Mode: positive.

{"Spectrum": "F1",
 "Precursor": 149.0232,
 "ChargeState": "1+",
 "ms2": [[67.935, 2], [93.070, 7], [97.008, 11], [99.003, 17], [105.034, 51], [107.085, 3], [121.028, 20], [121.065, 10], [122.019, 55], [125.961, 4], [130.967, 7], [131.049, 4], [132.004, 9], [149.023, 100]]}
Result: Tentative composition C8H5O3+. Possibly formed in the source. Retention 179 s.

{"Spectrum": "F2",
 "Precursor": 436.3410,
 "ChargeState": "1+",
 "ms2": [[70.065, 46], [72.081, 54], [81.034, 22, "C5H5O+"], [84.081, 61], [86.097, 100], [110.071, 53], [116.071, 17], [120.081, 24], [123.079, 25], [124.087, 36], [129.102, 23], [130.086, 20], [136.075, 17], [149.023, 70, "C8H5O3+"]]}
Result: Ion formula C26H46NO4+; adduct and structure open. Likely class: Benzene and substituted derivatives. This scan alone may not settle the call. Retention 179 s.

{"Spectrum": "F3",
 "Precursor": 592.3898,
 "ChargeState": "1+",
 "ms2": [[70.065, 31], [72.081, 25], [84.044, 5], [84.081, 20], [86.096, 32], [89.060, 100, "C4H9O2+"], [110.071, 5], [120.081, 5], [129.102, 11], [132.076, 5], [133.086, 68, "C6H13O3+"], [177.112, 15, "C8H17O4+"], [180.102, 19, "C10H14NO2+"], [258.109, 9]]}
Result: Tentative composition C26H58NO13+. Likely class: Organooxygen compounds. This scan alone may not settle the call. Retention 180 s.

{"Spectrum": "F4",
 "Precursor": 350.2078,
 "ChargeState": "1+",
 "ms2": [[70.065, 2], [72.081, 2], [84.081, 4], [86.096, 90, "C5H12N+"], [87.100, 2], [120.081, 27, "C8H10N+"], [121.084, 1], [157.134, 100, "C8H17N2O+"], [158.137, 3], [166.086, 22, "C9H12NO2+"], [185.128, 29, "C9H17N2O2+"], [191.117, 3], [219.113, 2], [279.171, 3]]}
Result: [M+H]+ of C18H27N3O4; probably Ile-Ala-Phe, CCC(C)C(N)C(=O)NC(C)C(=O)NC(Cc1ccccc1)C(=O)O or a near isomer. Likely class: Polypeptides. Retention 182 s.
Chance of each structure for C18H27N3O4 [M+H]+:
- Ile-Ala-Phe, CCC(C)C(N)C(=O)NC(C)C(=O)NC(Cc1ccccc1)C(=O)O: 72%
- Leu-Ala-Phe, CC(C)CC(N)C(=O)NC(C)C(=O)NC(Cc1ccccc1)C(=O)O: 6%
- other: 22%

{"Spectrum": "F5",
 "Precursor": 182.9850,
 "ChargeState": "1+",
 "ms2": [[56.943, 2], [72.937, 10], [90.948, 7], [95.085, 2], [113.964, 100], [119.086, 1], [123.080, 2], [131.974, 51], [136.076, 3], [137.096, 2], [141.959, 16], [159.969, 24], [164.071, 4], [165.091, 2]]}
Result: Likely inorganic or metal-containing ion. Retention 182 s.

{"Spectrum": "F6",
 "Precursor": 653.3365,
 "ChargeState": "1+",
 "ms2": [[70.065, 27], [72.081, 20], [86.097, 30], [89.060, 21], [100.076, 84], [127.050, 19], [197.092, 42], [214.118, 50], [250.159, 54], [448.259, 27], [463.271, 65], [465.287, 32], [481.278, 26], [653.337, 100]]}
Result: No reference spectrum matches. No confident formula. Fragments with one fitting formula: 127.050 C5H7N2O2+, 100.076 C5H10NO+, 89.060 C4H9O2+, 86.097 C5H12N+, 72.081 C4H10N+, 70.065 C4H8N+. Possible markers: 89.060 (polyethylene glycol unit), 86.097 (leucine or isoleucine immonium), 70.065 (proline immonium). Retention 182 s.

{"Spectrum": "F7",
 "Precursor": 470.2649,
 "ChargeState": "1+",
 "ms2": [[70.065, 72, "C4H8N+"], [72.081, 59, "C4H10N+"], [84.045, 11, "C4H6NO+"], [84.081, 70, "C5H10N+"], [86.096, 100, "C5H12N+"], [110.071, 20, "C5H8N3+"], [116.071, 23, "C5H10NO2+"], [120.081, 25, "C8H10N+"], [129.102, 29, "C6H13N2O+"], [147.044, 43, "C9H7O2+"], [204.102, 99, "C12H14NO2+"], [324.228, 24, "C17H30N3O3+"], [453.238, 11, "C26H33N2O5+"], [470.267, 50, "C26H36N3O5+ precursor"]]}
Result: Tentative composition C26H36N3O5+. Retention 183 s.
Chance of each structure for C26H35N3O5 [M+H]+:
- COc1cc2[nH]c3c(c2cc1OC)CCN1CC2C(C)OC=C(C(=O)OCCN(C)C)C2CC31: 46%
- other: 54%

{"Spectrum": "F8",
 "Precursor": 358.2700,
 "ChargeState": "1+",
 "ms2": [[70.065, 21, "C4H8N+"], [72.081, 13, "C4H10N+"], [84.081, 32, "C5H10N+"], [86.096, 100, "C5H12N+"], [98.096, 5, "C6H12N+"], [110.072, 5, "C5H8N3+"], [116.071, 18, "C5H10NO2+"], [124.076, 15, "C7H10NO+"], [126.091, 13, "C7H12NO+"], [129.102, 5, "C6H13N2O+"], [130.086, 6, "C6H12NO2+"], [180.102, 10, "C10H14NO2+"], [199.180, 37, "C11H23N2O+"], [227.176, 9, "C12H23N2O2+"]]}
Result: Tentative composition C18H36N3O4+. Retention 184 s.
Chance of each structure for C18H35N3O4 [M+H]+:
- Leu-leu-leu, CC(C)CC(N)C(=O)NC(CC(C)C)C(=O)NC(CC(C)C)C(=O)O: 19%
- Ile-Ile-Ile, CCC(C)C(N)C(=O)NC(C(=O)NC(C(=O)O)C(C)CC)C(C)CC: 12%
- Leu-Ile-Ile, CCC(C)C(NC(=O)C(NC(=O)C(N)CC(C)C)C(C)CC)C(=O)O: 4%
- Ile-Ile-Leu, CCC(C)C(N)C(=O)NC(C(=O)NC(CC(C)C)C(=O)O)C(C)CC: 3%
- other: 62%

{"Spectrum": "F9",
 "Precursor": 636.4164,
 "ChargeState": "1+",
 "ms2": [[70.065, 18], [72.081, 14], [84.081, 14], [86.096, 20], [87.044, 15, "C4H7O2+"], [89.060, 100, "C4H9O2+"], [107.070, 3], [116.071, 3], [120.081, 6], [129.102, 6], [131.070, 3], [133.086, 64, "C6H13O3+"], [136.076, 3], [177.112, 18, "C8H17O4+"]]}
Result: Tentative composition C28H62NO14+. Likely class: Organooxygen compounds. Retention 185 s.
Chance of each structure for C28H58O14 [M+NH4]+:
- OCCOCCOCCOCCOCCOCCOCCCCOCCOCCOCCOCCOCCOCCO (in silico): 10%
- CCOCCOCCOCCOCCOCCOCCOCCOCCOCCOCCOCCOCCOCCO: 4%
- other: 86%

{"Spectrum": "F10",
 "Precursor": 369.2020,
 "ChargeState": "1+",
 "ms2": [[70.065, 9, "C4H8N+"], [84.081, 11, "C5H10N+"], [86.096, 10, "C5H12N+"], [89.060, 12, "C4H9O2+"], [116.071, 7, "C5H10NO2+"], [117.070, 6, "C9H9+"], [120.081, 10, "C8H10N+"], [124.075, 9, "C7H10NO+"], [129.070, 13, "C10H9+"], [130.086, 53, "C6H12NO2+"], [160.097, 10, "C7H14NO3+"], [164.107, 9, "C10H14NO+"], [178.049, 6, "C9H8NO3+"], [182.118, 100, "C10H16NO2+"]]}
Result: Tentative composition C18H29N2O6+. Retention 185 s.
Chance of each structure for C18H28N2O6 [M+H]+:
- CC(=NCC(NC(=O)OC(C)(C)C)C(=O)O)C1=C(O)CC(C)(C)CC1=O: 39%
- other: 61%

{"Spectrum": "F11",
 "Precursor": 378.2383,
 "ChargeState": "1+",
 "ms2": [[70.065, 7, "C4H8N+"], [72.081, 99, "C4H10N+"], [84.081, 7, "C5H10N+"], [86.096, 100, "C5H12N+"], [120.081, 96, "C8H10N+"], [144.102, 24, "C7H14NO2+"], [166.086, 10, "C9H12NO2+"], [175.075, 14, "C11H11O2+"], [185.165, 74, "C10H21N2O+"], [213.160, 30, "C11H21N2O2+"], [219.149, 41, "C13H19N2O+"], [233.165, 13, "C14H21N2O+"], [247.144, 13, "C14H19N2O2+"], [279.169, 20, "C15H23N2O3+"]]}
Result: Tentatively Val-Ile-Phe, CCC(C)C(NC(=O)C(N)C(C)C)C(=O)NC(Cc1ccccc1)C(=O)O or a related isomer (C20H31N3O4, [M+H]+). Likely class: Polypeptides. Retention 188 s.
Chance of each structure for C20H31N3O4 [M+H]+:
- Val-Leu-Phe, CC(C)CC(NC(=O)C(N)C(C)C)C(=O)NC(Cc1ccccc1)C(=O)O: 19%
- Val-Ile-Phe, CCC(C)C(NC(=O)C(N)C(C)C)C(=O)NC(Cc1ccccc1)C(=O)O: 8%
- other: 73%

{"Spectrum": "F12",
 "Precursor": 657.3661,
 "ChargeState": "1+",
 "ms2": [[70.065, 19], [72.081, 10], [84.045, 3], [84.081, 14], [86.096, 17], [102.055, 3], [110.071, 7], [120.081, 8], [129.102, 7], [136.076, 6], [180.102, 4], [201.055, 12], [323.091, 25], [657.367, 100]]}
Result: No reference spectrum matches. No confident formula. Fragments with one fitting formula: 136.076 C8H10NO+, 129.102 C6H13N2O+, 120.081 C8H10N+, 110.071 C5H8N3+, 102.055 C4H8NO2+, 86.096 C5H12N+, 84.081 C5H10N+, 84.045 C4H6NO+, 72.081 C4H10N+, 70.065 C4H8N+. Possible markers: 136.076 (tyrosine immonium), 120.081 (phenylalanine immonium), 110.071 (histidine immonium). Retention 189 s.

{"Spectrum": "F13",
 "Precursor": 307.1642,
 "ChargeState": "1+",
 "ms2": [[96.081, 7, "C6H10N+"], [124.076, 100, "C7H10NO+"], [126.091, 9, "C7H12NO+"], [136.076, 12, "C8H10NO+"], [138.037, 7], [138.091, 14, "C8H12NO+"], [156.048, 7], [164.071, 88, "C9H10NO2+"], [165.074, 7], [166.086, 53, "C9H12NO2+"], [173.074, 7], [182.081, 35, "C9H12NO3+"], [184.097, 27, "C9H14NO3+"], [189.054, 10, "C11H9O3+"]]}
Result: Tentative composition C16H23N2O4+. This scan alone may not settle the call. Retention 190 s.

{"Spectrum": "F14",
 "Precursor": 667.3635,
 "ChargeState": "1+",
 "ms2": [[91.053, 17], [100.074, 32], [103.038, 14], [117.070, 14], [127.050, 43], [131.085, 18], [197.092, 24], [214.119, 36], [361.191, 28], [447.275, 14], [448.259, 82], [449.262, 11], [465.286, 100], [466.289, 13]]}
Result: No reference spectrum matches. No confident formula. Fragments with one fitting formula: 131.085 C10H11+, 127.050 C5H7N2O2+, 117.070 C9H9+. Retention 190 s.

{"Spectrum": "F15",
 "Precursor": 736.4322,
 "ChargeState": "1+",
 "ms2": [[69.034, 10, "C4H5O+"], [73.029, 6, "C3H5O2+"], [83.049, 6, "C5H7O+"], [87.044, 32, "C4H7O2+"], [89.060, 100, "C4H9O2+"], [99.044, 25, "C5H7O2+"], [111.044, 13, "C6H7O2+"], [125.060, 6, "C7H9O2+"], [131.070, 6, "C6H11O3+"], [133.086, 55, "C6H13O3+"], [155.070, 15, "C8H11O3+"], [173.081, 4, "C8H13O4+"], [177.112, 13, "C8H17O4+"], [295.059, 17, "C17H11O5+"]]}
Result: C32H66NO17+; most likely C32H62O17 as [M+NH4]+. No structure assigned. Retention 191 s.
Chance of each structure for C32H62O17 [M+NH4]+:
- OCCOCCOCCOCCOCCOCCOCCOC1COC2C(OCCOCCOCCOCCOCCOCCO)COC12 (in silico): 12%
- other: 88%

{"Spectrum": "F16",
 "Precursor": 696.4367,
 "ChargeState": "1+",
 "ms2": [[73.065, 2], [87.044, 16, "C4H7O2+"], [89.060, 100, "C4H9O2+ from *CCOCCO"], [90.063, 2], [107.070, 3], [117.091, 2], [131.070, 5, "C6H11O3+"], [133.086, 57, "C6H13O3+ from *CCOCCOCCO"], [134.089, 2], [175.096, 3], [177.112, 14, "C8H17O4+ from *CCOCCOCCOCCO"], [221.139, 2], [447.346, 2]]}
Result: Likely HO-PEG15-OH, OCCOCCOCCOCCOCCOCCOCCOCCOCCOCCOCCOCCOCCOCCOCCO (C30H62O16, [M+NH4]+). Likely class: Organooxygen compounds. Retention 193 s.
Chance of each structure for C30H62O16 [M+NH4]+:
- HO-PEG15-OH, OCCOCCOCCOCCOCCOCCOCCOCCOCCOCCOCCOCCOCCOCCOCCO: 89%
- other: 11%

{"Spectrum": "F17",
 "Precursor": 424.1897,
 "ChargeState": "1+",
 "ms2": [[70.065, 2], [84.081, 2], [86.096, 3], [116.071, 1], [120.081, 1], [124.076, 12, "C7H10NO+"], [138.091, 1], [180.102, 100, "C10H14NO2+"], [181.105, 4], [208.096, 1], [303.169, 44, "C17H23N2O3+"], [304.173, 4]]}
Result: Tentative composition C20H30N3O5S+. Likely class: Benzene and substituted derivatives. This scan alone may not settle the call. Retention 195 s.

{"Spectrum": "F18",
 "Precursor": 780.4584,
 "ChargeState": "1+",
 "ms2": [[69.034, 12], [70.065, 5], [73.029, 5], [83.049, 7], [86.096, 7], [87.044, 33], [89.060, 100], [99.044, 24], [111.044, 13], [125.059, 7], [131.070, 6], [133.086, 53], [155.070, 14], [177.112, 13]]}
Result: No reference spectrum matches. No confident formula. Fragments with one fitting formula: 155.070 C8H11O3+, 133.086 C6H13O3+, 131.070 C6H11O3+, 111.044 C6H7O2+, 99.044 C5H7O2+, 89.060 C4H9O2+, 87.044 C4H7O2+, 86.096 C5H12N+, 83.049 C5H7O+, 70.065 C4H8N+, 69.034 C4H5O+. Possible markers: 133.086 (polyethylene glycol unit), 89.060 (polyethylene glycol unit). Retention 196 s.

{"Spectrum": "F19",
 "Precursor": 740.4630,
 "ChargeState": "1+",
 "ms2": [[73.065, 2], [87.044, 18, "C4H7O2+"], [89.060, 100, "C4H9O2+ from *CCOCCO"], [90.063, 2], [107.070, 2], [117.091, 2], [131.070, 5, "C6H11O3+"], [133.086, 56, "C6H13O3+ from *CCOCCOCCO"], [134.089, 2], [175.096, 2], [177.112, 14, "C8H17O4+ from *CCOCCOCCOCCO"], [221.138, 1], [447.347, 3], [448.350, 1]]}
Result: Likely HO-PEG16-OH, OCCOCCOCCOCCOCCOCCOCCOCCOCCOCCOCCOCCOCCOCCOCCOCCO (C32H66O17, [M+NH4]+). Likely class: Organooxygen compounds. Retention 197 s.
Chance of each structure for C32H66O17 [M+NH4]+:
- HO-PEG16-OH, OCCOCCOCCOCCOCCOCCOCCOCCOCCOCCOCCOCCOCCOCCOCCOCCO: 84%
- other: 16%

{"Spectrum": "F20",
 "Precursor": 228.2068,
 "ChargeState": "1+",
 "ms2": [[57.034, 5, "C3H5O+"], [67.055, 28, "C5H7+"], [70.065, 8, "C4H8N+"], [72.081, 100, "C4H10N+"], [81.070, 7, "C6H9+"], [84.081, 8, "C5H10N+"], [86.097, 9, "C5H12N+"], [95.086, 7, "C7H11+"], [109.101, 52, "C8H13+"], [156.138, 57, "C9H18NO+"], [163.940, 11], [173.117, 13], [181.951, 5], [183.149, 53, "C10H19N2O+"]]}
Result: Tentative composition C12H26N3O+. This scan alone may not settle the call. Retention 198 s.

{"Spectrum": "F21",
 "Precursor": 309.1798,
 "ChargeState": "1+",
 "ms2": [[55.055, 16, "C4H7+"], [70.066, 4], [83.086, 28, "C6H11+"], [84.081, 7, "C5H10N+"], [86.097, 6, "C5H12N+"], [95.085, 4], [120.080, 4], [126.091, 69, "C7H12NO+"], [138.091, 10, "C8H12NO+"], [166.086, 100, "C9H12NO2+"], [167.090, 8], [168.081, 4, "C12H10N+"], [184.097, 39, "C9H14NO3+"], [291.170, 18, "C16H23N2O3+"]]}
Result: Tentative composition C16H25N2O4+. This scan alone may not settle the call. Retention 198 s.

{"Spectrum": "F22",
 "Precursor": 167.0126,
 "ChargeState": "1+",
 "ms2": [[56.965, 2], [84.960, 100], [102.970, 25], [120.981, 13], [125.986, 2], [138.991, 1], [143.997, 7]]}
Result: Likely inorganic or metal-containing ion. Retention 198 s.

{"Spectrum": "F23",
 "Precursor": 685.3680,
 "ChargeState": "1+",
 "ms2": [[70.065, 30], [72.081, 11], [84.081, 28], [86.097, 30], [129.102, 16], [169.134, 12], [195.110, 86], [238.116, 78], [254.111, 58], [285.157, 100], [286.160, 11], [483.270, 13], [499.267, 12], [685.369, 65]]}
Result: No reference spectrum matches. Ranked ion formulas (unconfirmed): C37H53N2O10+, score 0.11. Fragments with one fitting formula: 169.134 C9H17N2O+, 86.097 C5H12N+, 84.081 C5H10N+, 72.081 C4H10N+, 70.065 C4H8N+. Possible markers: 86.097 (leucine or isoleucine immonium), 84.081 (lysine or pipecolate immonium), 70.065 (proline immonium). Retention 199 s.

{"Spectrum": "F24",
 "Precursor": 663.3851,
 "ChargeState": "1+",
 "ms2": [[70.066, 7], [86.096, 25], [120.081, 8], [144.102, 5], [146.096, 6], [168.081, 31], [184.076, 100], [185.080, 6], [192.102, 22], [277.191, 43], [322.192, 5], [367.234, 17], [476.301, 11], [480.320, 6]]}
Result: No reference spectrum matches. No confident formula. Fragments with one fitting formula: 146.096 C10H12N+, 120.081 C8H10N+, 86.096 C5H12N+, 70.066 C4H8N+. Retention 199 s.

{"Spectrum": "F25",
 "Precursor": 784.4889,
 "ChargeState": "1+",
 "ms2": [[70.065, 4], [73.065, 3], [84.081, 3], [86.097, 4], [87.044, 21, "C4H7O2+"], [89.060, 100, "C4H9O2+ from *CCOCCO"], [107.070, 3], [117.091, 2], [131.070, 4, "C6H11O3+"], [133.086, 56, "C6H13O3+ from *CCOCCOCCO"], [175.097, 3], [177.112, 13, "C8H17O4+ from *CCOCCOCCOCCO"], [221.138, 1], [447.347, 3]]}
Result: Likely HO-PEG17-OH, OCCOCCOCCOCCOCCOCCOCCOCCOCCOCCOCCOCCOCCOCCOCCOCCOCCO (C34H70O18, [M+NH4]+). Likely class: Organooxygen compounds. Retention 201 s.
Chance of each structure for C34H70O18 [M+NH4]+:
- HO-PEG17-OH, OCCOCCOCCOCCOCCOCCOCCOCCOCCOCCOCCOCCOCCOCCOCCOCCOCCO: 87%
- other: 13%

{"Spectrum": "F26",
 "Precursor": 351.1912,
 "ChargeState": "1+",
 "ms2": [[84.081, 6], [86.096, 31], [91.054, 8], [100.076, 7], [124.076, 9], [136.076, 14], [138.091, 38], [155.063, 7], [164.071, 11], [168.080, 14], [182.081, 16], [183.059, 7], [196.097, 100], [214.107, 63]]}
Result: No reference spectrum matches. Ranked ion formulas (unconfirmed): C18H27N2O5+, score 0.54. If right, neutral C18H26N2O5, [M+H]+. If C18H27N2O5+: fragments: 214.107 C10H16NO4+, 196.097 C10H14NO3+, 182.081 C9H12NO3+, 168.080 C12H10N+, 164.071 C9H10NO2+, 138.091 C8H12NO+, 136.076 C8H10NO+, 124.076 C7H10NO+, 100.076 C5H10NO+, 91.054 C7H7+, 86.096 C5H12N+, 84.081 C5H10N+. Retention 202 s.

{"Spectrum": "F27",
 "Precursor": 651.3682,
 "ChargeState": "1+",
 "ms2": [[91.054, 14, "C7H7+"], [100.076, 29, "C5H10NO+"], [117.070, 11, "C9H9+"], [127.050, 39, "C5H7N2O2+"], [131.085, 15, "C10H11+"], [197.092, 19, "C9H13N2O3+"], [214.119, 33, "C9H16N3O3+"], [252.174, 7], [361.191, 23], [447.275, 12], [448.259, 71, "C27H34N3O3+"], [449.262, 9], [465.286, 100, "C27H37N4O3+"], [466.289, 12]]}
Result: Tentatively CN(Cc1csc(C(C)(C)O)n1)C(=O)NC(CCN1CCOCC1)C(=O)NC(CCC(N)Cc1ccccc1)Cc1ccccc1 or a related isomer (C35H50N6O4S, [M+H]+). Likely class: Carboxylic acids and derivatives. Retention 204 s.
Chance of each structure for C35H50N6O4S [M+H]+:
- CC(CO)c1nc(CN(C)C(=O)NC(CCN2CCOCC2)C(=O)NC(CCC(N)Cc2ccccc2)Cc2ccccc2)cs1: 27%
- CN(Cc1csc(C(C)(C)O)n1)C(=O)NC(CCN1CCOCC1)C(=O)NC(CCC(N)Cc1ccccc1)Cc1ccccc1: 7%
- other: 66%

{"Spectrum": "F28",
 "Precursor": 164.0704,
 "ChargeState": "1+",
 "ms2": [[67.055, 2], [91.054, 2], [93.070, 2], [95.049, 2], [100.024, 2], [109.101, 4], [136.076, 100, "C8H10NO+"], [137.080, 5], [137.096, 11], [139.982, 3], [140.071, 3], [140.982, 2], [141.978, 2], [164.071, 27, "C9H10NO2+ precursor"]]}
Result: Ion formula C9H10NO2+; adduct and structure open. This scan alone may not settle the call. Retention 205 s.
Chance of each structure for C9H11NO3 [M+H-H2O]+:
- Tyrosine, NC(Cc1ccc(O)cc1)C(=O)O: 13%
- other: 87%

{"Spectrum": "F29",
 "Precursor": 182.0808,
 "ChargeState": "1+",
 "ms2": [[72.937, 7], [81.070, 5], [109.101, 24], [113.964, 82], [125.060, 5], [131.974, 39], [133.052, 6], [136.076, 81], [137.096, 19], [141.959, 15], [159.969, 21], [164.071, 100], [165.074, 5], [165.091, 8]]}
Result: C9H12NO3+; most likely C9H11NO3 as [M+H]+. No structure assigned. Some main peaks are unassigned, so the spectrum may be mixed. Retention 207 s.

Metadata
Sample origin: Homo sapiens
Acquired on: Q Exactive
Treatment: stored dry (no buffer)
Material: stool
Method: C18 RP UHPLC positive, Q Exactive
Dataset: Neurogerm Core buffer-stored samples.
